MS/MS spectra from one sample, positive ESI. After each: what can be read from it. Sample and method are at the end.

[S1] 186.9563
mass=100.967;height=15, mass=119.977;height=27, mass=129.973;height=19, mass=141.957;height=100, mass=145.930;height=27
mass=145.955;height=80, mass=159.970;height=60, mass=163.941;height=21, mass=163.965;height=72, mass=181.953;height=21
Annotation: Reads as inorganic or metal-containing ion. (p = 0.80). tR 0.8 min.

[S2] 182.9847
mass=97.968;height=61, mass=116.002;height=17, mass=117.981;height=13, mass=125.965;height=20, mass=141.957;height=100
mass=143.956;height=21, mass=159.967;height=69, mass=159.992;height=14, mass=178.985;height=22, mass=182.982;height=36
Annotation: Probably not a sample metabolite as such: iron adduct ion, FeC5H7N2O2+. (p = 0.70). tR 0.8 min.

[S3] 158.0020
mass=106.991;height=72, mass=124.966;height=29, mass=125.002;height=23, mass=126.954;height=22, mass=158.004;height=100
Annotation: Reads as inorganic or metal-containing ion. A better scan would help confirm this. (p = 0.62). tR 0.8 min.

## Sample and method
Organism or sample type: Homo sapiens
MS platform: maXis
Clinical group: healthy, caries free
Material: saliva
Extract: methanol-water (4:1)
Method: C18 reverse phase, ESI positive, maXis
Dentition stage: Mixed
Study: Children Saliva
Tags: Saliva Childhood Caries Health
